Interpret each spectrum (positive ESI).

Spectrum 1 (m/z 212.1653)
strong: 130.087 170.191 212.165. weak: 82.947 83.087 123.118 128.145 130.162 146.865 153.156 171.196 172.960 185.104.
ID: Ion formula C12H22NO2+; adduct and structure open. A better scan would help confirm this. It comes off at 13.2 min.
Peak assignments: 83.087: C6H11+ loss of C6H11NO2; 123.118: C9H15+ loss of C3H7NO2; 130.087: C6H12NO2+ loss of C6H10; 212.165: precursor
Ranked candidates for C12H21NO2 [M+H]+: 1-cyclohexylpiperidine-2-carboxylic acid, O=C(O)C1CCCCN1C1CCCCC1 (0.22); 1-(cyclohexylamino)cyclopentane-1-carboxylic acid, O=C(O)C1(NC2CCCCC2)CCCC1 (0.18); cyclohexyl piperidine-2-carboxylate, O=C(OC1CCCCC1)C1CCCCN1 (0.04); other (0.56)

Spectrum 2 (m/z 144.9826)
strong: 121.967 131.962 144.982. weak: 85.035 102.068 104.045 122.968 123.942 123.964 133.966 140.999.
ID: Likely inorganic or metal-containing ion. It comes off at 13.2 min.

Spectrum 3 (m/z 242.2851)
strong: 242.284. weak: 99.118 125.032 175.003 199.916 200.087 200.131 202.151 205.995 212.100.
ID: Tentative composition C16H36N+. It comes off at 13.3 min.

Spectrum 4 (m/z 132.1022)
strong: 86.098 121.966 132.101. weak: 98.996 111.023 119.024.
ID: Ion formula C6H14NO2+; adduct and structure open. A better scan would help confirm this. It comes off at 13.3 min.

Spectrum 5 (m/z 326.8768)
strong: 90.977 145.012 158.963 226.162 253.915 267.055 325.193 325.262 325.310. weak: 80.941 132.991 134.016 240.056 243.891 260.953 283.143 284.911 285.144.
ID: Likely inorganic or metal-containing ion. A better scan would help confirm this. It comes off at 13.3 min.

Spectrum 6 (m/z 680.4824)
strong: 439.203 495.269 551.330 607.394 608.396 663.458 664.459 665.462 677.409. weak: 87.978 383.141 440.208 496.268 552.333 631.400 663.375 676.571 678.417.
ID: [M+NH4]+ of C42H63O4P; probably Tris(2,4-di-tert-butylphenyl)phosphate, CC(C)(C)c1ccc(OP(=O)(Oc2ccc(C(C)(C)C)cc2C(C)(C)C)Oc2ccc(C(C)(C)C)cc2C(C)(C)C)c(C(C)(C)C)c1 or a near isomer. Class: Organic phosphoric acids and derivatives. It comes off at 13.3 min.
Peak assignments: 383.141: C22H24O4P+; 439.203: C26H32O4P+; 551.330: C34H48O4P+ loss of C8H19N; 607.394: C38H56O4P+ loss of C4H11N; 663.458: C42H64O4P+ loss of NH3
Ranked candidates for C42H63O4P [M+NH4]+: Tris(2,4-di-tert-butylphenyl)phosphate, CC(C)(C)c1ccc(OP(=O)(Oc2ccc(C(C)(C)C)cc2C(C)(C)C)Oc2ccc(C(C)(C)C)cc2C(C)(C)C)c(C(C)(C)C)c1 (0.40); other (0.60)

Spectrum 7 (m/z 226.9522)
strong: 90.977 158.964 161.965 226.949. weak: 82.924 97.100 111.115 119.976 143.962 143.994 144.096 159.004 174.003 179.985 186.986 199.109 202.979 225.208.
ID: Likely inorganic or metal-containing ion. It comes off at 13.6 min.

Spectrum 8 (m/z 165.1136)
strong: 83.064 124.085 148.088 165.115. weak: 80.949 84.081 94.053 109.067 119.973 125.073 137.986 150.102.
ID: Tentative composition C8H13N4+. It comes off at 13.7 min.
Peak assignments: 84.081: C5H10N+ loss of C3H3N3; 124.085: C6H10N3+ loss of C2H3N; 148.088: C8H10N3+ loss of NH3; 165.115: precursor

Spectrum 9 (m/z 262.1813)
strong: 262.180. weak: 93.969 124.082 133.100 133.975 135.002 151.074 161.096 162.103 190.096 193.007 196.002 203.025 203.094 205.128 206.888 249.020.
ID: Tentative composition C16H24NO2+. It comes off at 13.7 min.

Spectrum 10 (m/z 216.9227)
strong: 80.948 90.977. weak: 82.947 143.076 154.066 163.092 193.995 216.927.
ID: Probably not a sample metabolite as such: salt cluster ion, C2O2ClF3Na3+. It comes off at 13.7 min.

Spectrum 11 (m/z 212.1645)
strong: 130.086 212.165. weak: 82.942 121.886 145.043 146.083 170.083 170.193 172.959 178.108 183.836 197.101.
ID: C12H22NO2+; most likely C12H21NO2 as [M+H]+. No structure assigned. A better scan would help confirm this. It comes off at 13.7 min.
Peak assignments: 130.086: C6H12NO2+ loss of C6H10; 212.165: precursor
Ranked candidates for C12H21NO2 [M+H]+: 1-(cyclohexylamino)cyclopentane-1-carboxylic acid, O=C(O)C1(NC2CCCCC2)CCCC1 (0.13); cyclohexyl piperidine-2-carboxylate, O=C(OC1CCCCC1)C1CCCCN1 (0.04); cyclohexyl piperidine-1-carboxylate, O=C(OC1CCCCC1)N1CCCCC1 (0.03); other (0.80)

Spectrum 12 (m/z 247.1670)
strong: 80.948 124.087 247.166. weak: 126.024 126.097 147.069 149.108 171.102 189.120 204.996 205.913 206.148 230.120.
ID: Tentative composition C12H19N6+. A better scan would help confirm this. It comes off at 13.7 min.
Peak assignments: 124.087: C6H10N3+ loss of C6H9N3; 149.108: C9H13N2+ loss of C3H6N4; 247.166: precursor

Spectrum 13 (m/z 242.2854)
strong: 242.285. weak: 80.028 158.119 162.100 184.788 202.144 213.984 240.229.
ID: Tentative composition C16H36N+. It comes off at 13.8 min.

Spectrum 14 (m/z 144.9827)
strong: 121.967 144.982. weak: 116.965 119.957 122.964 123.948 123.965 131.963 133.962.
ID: Likely inorganic or metal-containing ion. A better scan would help confirm this. It comes off at 13.8 min.

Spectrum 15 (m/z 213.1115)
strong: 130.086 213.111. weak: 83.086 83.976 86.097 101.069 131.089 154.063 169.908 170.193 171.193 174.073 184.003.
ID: Fragments with one fitting formula: 83.086 C6H11+. Formula: undetermined. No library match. It comes off at 14.0 min.

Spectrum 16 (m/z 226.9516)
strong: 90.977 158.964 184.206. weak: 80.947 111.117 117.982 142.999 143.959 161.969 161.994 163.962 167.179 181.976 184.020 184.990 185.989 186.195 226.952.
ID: Likely inorganic or metal-containing ion. It comes off at 14.1 min.

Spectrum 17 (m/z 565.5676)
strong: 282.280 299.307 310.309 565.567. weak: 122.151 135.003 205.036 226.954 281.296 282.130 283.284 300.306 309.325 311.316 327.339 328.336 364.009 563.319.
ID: [M+H]+ of C36H72N2O2; a weak lead is N-[2-(hexadecanoylamino)ethyl]octadecanamide, CCCCCCCCCCCCCCCCCC(=O)NCCNC(=O)CCCCCCCCCCCCCCC or something close to it. It comes off at 14.3 min.
Peak assignments: 281.296: C18H37N2+; 282.280: C18H36NO+; 299.307: C18H39N2O+; 309.325: C20H41N2+; 310.309: C20H40NO+; 327.339: C20H43N2O+; 565.567: precursor
Ranked candidates for C36H72N2O2 [M+H]+: N-[2-(hexadecanoylamino)ethyl]octadecanamide, CCCCCCCCCCCCCCCCCC(=O)NCCNC(=O)CCCCCCCCCCCCCCC (0.41); other (0.59)

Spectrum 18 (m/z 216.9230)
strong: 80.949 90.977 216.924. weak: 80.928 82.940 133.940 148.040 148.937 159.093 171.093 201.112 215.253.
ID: Probably not a sample metabolite as such: salt cluster ion, C2H2O4ClNa4+. A better scan would help confirm this. It comes off at 14.3 min.

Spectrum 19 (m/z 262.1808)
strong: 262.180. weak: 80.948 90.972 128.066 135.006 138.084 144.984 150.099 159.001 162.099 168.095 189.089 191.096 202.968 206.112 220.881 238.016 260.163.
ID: Tentative composition C16H24NO2+. A better scan would help confirm this. It comes off at 14.3 min.

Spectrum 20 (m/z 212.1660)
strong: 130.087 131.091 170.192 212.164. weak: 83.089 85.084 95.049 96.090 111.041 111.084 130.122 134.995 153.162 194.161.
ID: Ion formula C12H22NO2+; adduct and structure open. A better scan would help confirm this. It comes off at 14.3 min.
Peak assignments: 95.049: C6H7O+ loss of C6H15NO; 130.087: C6H12NO2+ loss of C6H10; 130.122: C7H16NO+ loss of C5H6O; 153.162: C11H21+ loss of CHNO2; 212.164: precursor
Ranked candidates for C12H21NO2 [M+H]+: 1-cyclohexylpiperidine-2-carboxylic acid, O=C(O)C1CCCCN1C1CCCCC1 (0.22); 1-(cyclohexylamino)cyclopentane-1-carboxylic acid, O=C(O)C1(NC2CCCCC2)CCCC1 (0.18); cyclohexyl piperidine-2-carboxylate, O=C(OC1CCCCC1)C1CCCCN1 (0.04); other (0.56)

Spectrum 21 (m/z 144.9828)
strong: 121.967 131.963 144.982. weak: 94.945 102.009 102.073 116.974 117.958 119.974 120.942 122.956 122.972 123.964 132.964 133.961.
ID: Likely inorganic or metal-containing ion. It comes off at 14.3 min.

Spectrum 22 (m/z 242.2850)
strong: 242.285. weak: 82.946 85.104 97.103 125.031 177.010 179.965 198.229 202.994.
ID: Tentative composition C16H36N+. It comes off at 14.4 min.

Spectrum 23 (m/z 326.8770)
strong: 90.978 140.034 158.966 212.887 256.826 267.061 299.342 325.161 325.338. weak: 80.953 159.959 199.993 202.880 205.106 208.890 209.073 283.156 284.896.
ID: Probably not a sample metabolite as such: salt cluster ion, C2H4O4Cl2F3Na3K+. A better scan would help confirm this. It comes off at 14.5 min.

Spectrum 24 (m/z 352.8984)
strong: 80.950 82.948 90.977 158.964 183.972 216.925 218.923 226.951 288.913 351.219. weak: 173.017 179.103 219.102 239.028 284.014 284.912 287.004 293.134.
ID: Likely inorganic or metal-containing ion. It comes off at 14.5 min.

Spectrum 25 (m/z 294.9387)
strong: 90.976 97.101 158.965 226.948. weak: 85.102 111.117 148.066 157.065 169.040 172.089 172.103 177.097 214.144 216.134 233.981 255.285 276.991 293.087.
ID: Fragments with one fitting formula: 85.102 C6H13+. Formula: undetermined. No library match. It comes off at 14.5 min.

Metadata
Organism or sample type: Mus musculus
MS platform: maXis
Sample metadata: health: autism spectrum disorder model
Title: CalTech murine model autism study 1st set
